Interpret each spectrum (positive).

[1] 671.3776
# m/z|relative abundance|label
85.0289|26|C4H5O2+
87.0080|11|C3H3O3+
95.0858|25|C7H11+
97.0287|30|C5H5O2+
105.0185|9|C3H5O4+
115.0391|55|C5H7O3+
145.1008|12|C11H13+
149.0957|9|C10H13O+
171.0285|8|C7H7O5+
187.1474|8|
201.0390|100|
201.1628|9|
219.0495|68|C8H11O7+
253.1947|27|C19H25+
417.3156|15|C30H41O+
435.3248|45|C30H43O2+
453.3357|18|C30H45O3+
671.3779|51|C38H55O10+ (precursor)
Result: Tentative composition C38H55O10+. Another ion of the same compound would help confirm this. Eluted at 439 s.

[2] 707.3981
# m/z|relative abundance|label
85.0289|32|C4H5O2+
87.0081|9|C3H3O3+
95.0858|7|C7H11+
97.0287|27|C5H5O2+
105.0184|11|C3H5O4+
115.0391|55|C5H7O3+
121.1013|8|
125.0961|7|C8H13O+
149.0958|7|C10H13O+
171.0285|9|C7H7O5+
201.0390|100|
201.1638|10|C15H21+
219.0496|78|C8H11O7+
253.1945|10|C19H25+
271.2055|12|C19H27O+
435.3250|26|C30H43O2+
453.3355|12|C30H45O3+
689.3878|13|C38H57O11+ loss of H2O
Result: C38H59O12+; most likely C38H58O12 as [M+H]+. No structure assigned. Likely class: Steroids and steroid derivatives. Eluted at 439 s.
Chance of each structure for C38H58O12 [M+H]+: CC1C2OC(C)(C)C(O)C2(O)OC2CC3(C)C4CCC5C(C)(C)C(OC6OCC(O)C(O)C6OC(=O)CC(=O)O)CCC56CC46CCC3(C)C21 (9%); CC1CC2OC3(OC2C(C)(C)O)C1C1(C)CCC24CC25CCC(OC2OCC(O)C(O)C2OC(=O)CC(=O)O)C(C)(C)C5CCC4C1(C)C3O (in silico) (7%); not listed (84%)

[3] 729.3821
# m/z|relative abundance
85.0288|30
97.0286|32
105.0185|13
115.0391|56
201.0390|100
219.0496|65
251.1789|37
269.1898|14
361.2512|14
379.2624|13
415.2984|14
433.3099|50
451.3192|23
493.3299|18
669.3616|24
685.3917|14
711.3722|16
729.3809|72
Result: Precursor loses H2O to 711.3722, CO2 to 685.3917, C2H4O2 to 669.3616. Tentative formulas, best first: C40H57O12+ (score 0.60, explains 96%); C38H58NaO12+ (score 0.20, explains 100%); C47H53O7+ (score 0.14, explains 100%). If right, neutral C40H56O12, [M+H]+. If C40H57O12+: main product ions: 711.3722 C40H55O11+, 669.3616 C38H53O10+, 493.3299 C32H45O4+, 451.3192 C30H43O3+, 433.3099 C30H41O2+, 415.2984 C30H39O+, 379.2624 C26H35O2+, 361.2512 C26H33O+, 269.1898 C19H25O+, 251.1789 C19H23+, 219.0496 C8H11O7+, 115.0391 C5H7O3+, 105.0185 C3H5O4+, 97.0286 C5H5O2+, 85.0288 C4H5O2+. Eluted at 439 s.

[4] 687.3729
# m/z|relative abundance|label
95.0858|7|C7H11+
97.0287|19|C5H5O2+
105.0185|6|C3H5O4+
115.0391|39|C5H7O3+
171.0285|7|C7H7O5+
201.0391|87|
219.0496|68|C8H11O7+
251.1788|11|C19H23+
269.1892|7|C19H25O+
363.2667|6|C26H35O+
381.2785|5|C26H37O2+
399.2893|7|C26H39O3+
415.2987|11|C30H39O+
433.3096|35|C30H41O2+
451.3202|40|C30H43O3+
469.3306|22|C30H45O4+
669.3615|9|C38H53O10+ loss of H2O
687.3726|100|C38H55O11+ (precursor)
Result: Tentative composition C38H55O11+. Eluted at 439 s.

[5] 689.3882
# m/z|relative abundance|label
85.0289|18|C4H5O2+
87.0082|12|C3H3O3+
95.0859|16|C7H11+
97.0288|27|C5H5O2+
115.0392|61|C5H7O3+
125.0960|17|C8H13O+
145.1006|10|C11H13+
171.0284|10|C7H7O5+
201.0390|100|
201.1632|13|C15H21+
219.0496|88|C8H11O7+
253.1950|17|C19H25+
365.2838|13|C26H37O+
417.3151|13|C30H41O+
435.3248|51|C30H43O2+
453.3365|60|C30H45O3+
671.3772|37|C38H55O10+ loss of H2O
689.3881|77|C38H57O11+ (precursor)
Result: Tentative composition C38H57O11+. Eluted at 439 s.

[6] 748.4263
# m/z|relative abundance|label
58.0659|36|
97.0287|35|C5H5O2+
100.0760|45|
115.0390|61|C5H7O3+
128.0704|29|
149.0960|94|C10H13O+
201.0390|100|
201.1635|36|C15H21+
219.0495|72|C8H11O7+
417.3133|37|
435.3257|59|C30H43O2+
453.3348|41|C30H45O3+
476.3552|21|C32H46NO2+
494.3625|51|C32H48NO3+
512.3724|25|C32H50NO4+
671.3788|26|C38H55O10+ loss of C2H7NO2
730.4137|69|C40H60NO11+ loss of H2O
748.4250|65|C40H62NO12+ (precursor)
Result: Tentative composition C40H62NO12+. Another ion of the same compound would help confirm this. Eluted at 439 s.

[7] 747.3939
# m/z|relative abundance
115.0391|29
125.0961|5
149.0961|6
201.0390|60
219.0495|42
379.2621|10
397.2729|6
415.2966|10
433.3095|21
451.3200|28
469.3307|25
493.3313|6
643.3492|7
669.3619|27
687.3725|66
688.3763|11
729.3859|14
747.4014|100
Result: Precursor loses H2O to 729.3859, C2H4O2 to 687.3725. Tentative formulas, best first: C40H59O13+ (score 0.77, explains 89%); C38H60NaO13+ (score 0.11, explains 97%). If right, neutral C40H58O13, [M+H]+. If C40H59O13+: main product ions: 729.3859 C40H57O12+, 687.3725 C38H55O11+, 669.3619 C38H53O10+, 643.3492 C36H51O10+, 493.3313 C32H45O4+, 469.3307 C30H45O4+, 451.3200 C30H43O3+, 433.3095 C30H41O2+, 397.2729 C26H37O3+, 379.2621 C26H35O2+, 219.0495 C8H11O7+, 149.0961 C10H13O+, 125.0961 C8H13O+, 115.0391 C5H7O3+. Eluted at 439 s.

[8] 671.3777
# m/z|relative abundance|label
85.0289|26|C4H5O2+
87.0080|14|C3H3O3+
95.0859|26|C7H11+
97.0287|39|C5H5O2+
105.0185|11|C3H5O4+
115.0391|66|C5H7O3+
121.1012|11|
149.0961|15|C10H13O+
187.1478|11|
201.0392|100|
201.1633|13|C15H21+
219.0496|59|C8H11O7+
247.1689|12|C16H23O2+
253.1947|27|C19H25+
417.3167|16|C30H41O+
435.3253|61|C30H43O2+
453.3359|26|C30H45O3+
671.3782|73|C38H55O10+ (precursor)
Result: Tentative composition C38H55O10+. Another ion of the same compound would help confirm this. Eluted at 440 s.

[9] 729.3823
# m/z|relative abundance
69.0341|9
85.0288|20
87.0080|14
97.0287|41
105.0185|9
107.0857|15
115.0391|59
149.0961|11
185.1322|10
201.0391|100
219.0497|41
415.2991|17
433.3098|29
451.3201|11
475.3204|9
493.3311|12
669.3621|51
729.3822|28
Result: Precursor loses C2H4O2 to 669.3621. By mass alone: 115.0391 C5H7O3+, 107.0857 C8H11+, 105.0185 C3H5O4+, 97.0287 C5H5O2+, 87.0080 C3H3O3+, 85.0288 C4H5O2+, 69.0341 C4H5O+. Tentative formulas, best first: C33H62O15P+ (score 0.45, explains 100%); C40H57O12+ (score 0.44, explains 100%); C38H58NaO12+ (score 0.09, explains 100%). Eluted at 440 s.

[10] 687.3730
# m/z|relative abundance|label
95.0860|5|C7H11+
97.0287|27|C5H5O2+
105.0184|9|C3H5O4+
115.0391|51|C5H7O3+
171.0285|8|C7H7O5+
201.0390|100|
201.1637|9|C15H21+
219.0496|81|C8H11O7+
293.2253|10|C22H29+
295.2417|7|C22H31+
321.2572|9|C24H33+
415.2990|7|C30H39O+
433.3090|27|C30H41O2+
451.3199|70|C30H43O3+
469.3311|19|C30H45O4+
557.3102|10|C32H45O8+ loss of C6H10O3
669.3642|11|C38H53O10+ loss of H2O
687.3727|57|C38H55O11+ (precursor)
Result: Tentative composition C38H55O11+. Eluted at 440 s.

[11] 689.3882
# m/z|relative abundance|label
85.0288|24|C4H5O2+
87.0081|14|C3H3O3+
95.0859|11|C7H11+
97.0287|36|C5H5O2+
105.0185|11|C3H5O4+
115.0391|62|C5H7O3+
125.0963|13|C8H13O+
149.0958|10|C10H13O+
201.0391|100|
219.0495|71|C8H11O7+
253.1945|20|C19H25+
271.2050|13|C19H27O+
381.2780|14|C26H37O2+
399.2892|10|C26H39O3+
435.3248|42|C30H43O2+
453.3358|46|C30H45O3+
671.3756|18|
689.3892|57|C38H57O11+ (precursor)
Result: Tentative composition C38H57O11+. Eluted at 440 s.

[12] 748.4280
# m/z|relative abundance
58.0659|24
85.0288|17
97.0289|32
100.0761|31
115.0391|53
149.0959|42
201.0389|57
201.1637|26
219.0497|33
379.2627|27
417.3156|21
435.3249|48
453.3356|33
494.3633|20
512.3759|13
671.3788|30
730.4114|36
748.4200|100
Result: By mass alone: 115.0391 C5H7O3+, 100.0761 C5H10NO+, 97.0289 C5H5O2+, 85.0288 C4H5O2+, 58.0659 C3H8N+. Tentative formulas, best first: C40H62NO12+ (score 0.49, explains 94%). Eluted at 440 s.

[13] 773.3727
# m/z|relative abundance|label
69.0341|9|C4H5O+
85.0288|19|C4H5O2+
95.0859|11|C7H11+
97.0287|96|C5H5O2+
115.0391|15|C5H7O3+
145.1010|6|C11H13+
165.0180|7|C8H5O4+
183.0286|37|C8H7O5+
201.0391|100|
235.1316|11|C12H20NaO3+
251.1793|5|C19H23+
287.0394|7|C11H11O9+
305.0499|21|C11H13O10+
415.2994|14|
433.3095|53|
451.3199|52|
469.3291|6|C28H46NaO4+
773.3716|7|C39H58NaO14+ (precursor)
Result: Tentative composition C39H58NaO14+. Another ion of the same compound would help confirm this. Eluted at 440 s.

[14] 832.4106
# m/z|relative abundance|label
58.0658|29|C3H8N+
83.0496|17|C5H7O+
97.0287|42|C5H5O2+
100.0760|21|C5H10NO+
115.0391|6|C5H7O3+
149.0960|4|C10H13O+
157.0493|7|C7H9O4+
165.0185|4|C8H5O4+
183.0286|23|C8H7O5+
201.0391|38|
305.0504|4|C11H13O10+
433.3086|5|
451.3191|4|
729.3837|14|
773.3725|40|
788.4199|13|C40H63NNaO13+ loss of CO2
814.3950|4|C41H61NNaO14+ loss of H2O
832.4092|100|C41H63NNaO15+ (precursor)
Result: Tentative composition C41H63NNaO15+. Another ion of the same compound would help confirm this. Eluted at 441 s.

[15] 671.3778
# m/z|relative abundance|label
83.0496|11|C5H7O+
85.0288|26|C4H5O2+
87.0081|15|C3H3O3+
95.0859|12|C7H11+
97.0287|44|C5H5O2+
105.0185|10|C3H5O4+
107.0858|9|C8H11+
109.1015|9|C8H13+
115.0391|64|C5H7O3+
187.1477|13|
191.1427|10|C13H19O+
201.0391|100|
219.0495|42|C8H11O7+
417.3144|12|C30H41O+
435.3251|40|C30H43O2+
453.3354|13|C30H45O3+
627.3877|9|C37H55O8+ loss of CO2
671.3778|80|C38H55O10+ (precursor)
Result: Tentative composition C38H55O10+. Another ion of the same compound would help confirm this. Eluted at 441 s.

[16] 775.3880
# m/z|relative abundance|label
69.0341|6|C4H5O+
85.0288|10|C4H5O2+
95.0858|15|C7H11+
97.0287|100|C5H5O2+
115.0391|7|C5H7O3+
125.0960|9|C8H13O+
165.0179|8|C8H5O4+
183.0286|52|C8H7O5+
201.0391|72|
253.1946|10|C19H25+
273.1845|8|C18H25O2+
305.0499|33|C11H13O10+
363.2679|9|
381.2781|8|
417.3141|8|
435.3251|52|
453.3357|27|
775.3875|10|C39H60NaO14+ (precursor)
Result: Tentative composition C39H60NaO14+. Another ion of the same compound would help confirm this. Eluted at 441 s.

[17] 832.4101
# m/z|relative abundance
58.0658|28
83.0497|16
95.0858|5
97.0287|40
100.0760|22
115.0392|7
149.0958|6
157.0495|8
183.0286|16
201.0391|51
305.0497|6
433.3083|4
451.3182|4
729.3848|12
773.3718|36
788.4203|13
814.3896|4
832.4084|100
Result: Precursor loses CO2 to 788.4203. By mass alone: 115.0392 C5H7O3+, 100.0760 C5H10NO+, 97.0287 C5H5O2+, 95.0858 C7H11+, 83.0497 C5H7O+, 58.0658 C3H8N+. Eluted at 442 s.

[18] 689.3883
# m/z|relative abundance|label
69.0342|11|C4H5O+
85.0289|29|C4H5O2+
87.0079|10|C3H3O3+
95.0858|17|C7H11+
97.0287|45|C5H5O2+
109.1014|11|C8H13+
115.0390|72|C5H7O3+
121.1012|11|
201.0390|100|
201.1636|12|C15H21+
219.0497|56|C8H11O7+
253.1945|21|C19H25+
271.2052|20|C19H27O+
381.2802|12|C26H37O2+
435.3250|41|C30H43O2+
453.3354|40|C30H45O3+
671.3779|16|C38H55O10+ loss of H2O
689.3889|37|C38H57O11+ (precursor)
Result: Tentative composition C38H57O11+. Eluted at 442 s.

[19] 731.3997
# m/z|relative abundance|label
83.0496|10|C5H7O+
85.0288|12|C4H5O2+
87.0081|12|C3H3O3+
95.0860|7|C7H11+
97.0287|34|C5H5O2+
105.0185|8|C3H5O4+
107.0857|8|C8H11+
109.1013|6|C8H13+
115.0391|53|C5H7O3+
177.1266|5|C12H17O+
187.1481|7|
191.1428|8|C13H19O+
201.0391|100|
219.0497|35|C8H11O7+
241.1940|5|
417.3149|8|C30H41O+
435.3252|13|C30H43O2+
671.3778|62|C38H55O10+ loss of C2H4O2
Result: Tentative composition C40H59O12+. Eluted at 442 s.

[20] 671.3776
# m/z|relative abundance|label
83.0495|13|C5H7O+
85.0289|22|C4H5O2+
87.0081|13|C3H3O3+
95.0859|13|C7H11+
97.0287|47|C5H5O2+
107.0855|8|C8H11+
109.1014|10|C8H13+
115.0391|68|C5H7O3+
161.1325|9|C12H17+
187.1480|14|
191.1429|12|C13H19O+
201.0391|100|
219.0497|44|C8H11O7+
417.3156|12|C30H41O+
435.3252|34|C30H43O2+
453.3363|13|C30H45O3+
627.3896|10|C37H55O8+ loss of CO2
671.3777|85|C38H55O10+ (precursor)
Result: Tentative composition C38H55O10+. Another ion of the same compound would help confirm this. Eluted at 442 s.

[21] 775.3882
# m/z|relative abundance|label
69.0342|9|C4H5O+
85.0287|14|C4H5O2+
95.0859|14|C7H11+
97.0287|86|C5H5O2+
107.0856|7|C8H11+
109.1016|7|C8H13+
115.0391|12|C5H7O3+
173.1323|7|C13H17+
183.0285|35|C8H7O5+
201.0391|100|
253.1948|12|C19H25+
305.0492|25|
363.2686|9|C26H35O+
381.2779|8|
417.3138|8|
435.3244|43|
453.3355|27|
775.3903|14|C39H60NaO14+ (precursor)
Result: Tentative composition C39H60NaO14+. Another ion of the same compound would help confirm this. Eluted at 442 s.

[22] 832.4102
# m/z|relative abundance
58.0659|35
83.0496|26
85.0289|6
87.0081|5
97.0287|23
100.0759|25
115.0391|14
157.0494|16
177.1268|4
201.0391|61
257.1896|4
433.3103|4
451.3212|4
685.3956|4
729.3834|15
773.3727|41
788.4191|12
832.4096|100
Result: Precursor loses CO2 to 788.4191. By mass alone: 115.0391 C5H7O3+, 100.0759 C5H10NO+, 97.0287 C5H5O2+, 87.0081 C3H3O3+, 85.0289 C4H5O2+, 83.0496 C5H7O+, 58.0659 C3H8N+. Eluted at 443 s.

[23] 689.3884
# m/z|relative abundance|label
69.0341|15|C4H5O+
85.0289|25|C4H5O2+
95.0860|18|C7H11+
97.0288|51|C5H5O2+
109.1014|14|C8H13+
115.0391|78|C5H7O3+
121.1013|14|
149.0961|13|C10H13O+
161.1326|13|C12H17+
201.0391|100|
219.0497|57|C8H11O7+
253.1946|32|C19H25+
271.2053|29|C19H27O+
399.2895|15|C26H39O3+
435.3249|48|C30H43O2+
453.3353|40|C30H45O3+
671.3783|19|C38H55O10+ loss of H2O
689.3885|47|C38H57O11+ (precursor)
Result: Tentative composition C38H57O11+. Eluted at 443 s.

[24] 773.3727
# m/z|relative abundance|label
69.0341|7|C4H5O+
85.0288|27|C4H5O2+
87.0081|6|C3H3O3+
95.0859|12|C7H11+
97.0287|55|C5H5O2+
115.0391|19|C5H7O3+
123.0804|7|C8H11O+
171.0285|7|C7H7O5+
183.0285|9|C8H7O5+
201.0391|100|
235.1318|10|C12H20NaO3+
255.1742|6|C18H23O+
305.0497|17|
415.2990|12|
433.3097|53|
451.3200|45|
469.3302|12|
773.3723|7|C39H58NaO14+ (precursor)
Result: Tentative composition C39H58NaO14+. Another ion of the same compound would help confirm this. Eluted at 443 s.

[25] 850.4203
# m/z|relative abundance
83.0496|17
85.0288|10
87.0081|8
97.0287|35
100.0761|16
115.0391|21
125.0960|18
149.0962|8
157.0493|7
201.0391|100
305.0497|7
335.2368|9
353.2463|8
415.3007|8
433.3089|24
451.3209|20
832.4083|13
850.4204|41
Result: Precursor loses H2O to 832.4083. By mass alone: 149.0962 C10H13O+, 115.0391 C5H7O3+, 100.0761 C5H10NO+, 97.0287 C5H5O2+, 87.0081 C3H3O3+, 85.0288 C4H5O2+, 83.0496 C5H7O+. Eluted at 443 s.

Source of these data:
Species: Actaea racemosa
Acquired on: Orbitrap Fusion
Material: flower
Setting: botanical garden, adult live plants
Study: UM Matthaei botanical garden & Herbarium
Keywords: Plant peptides
MassIVE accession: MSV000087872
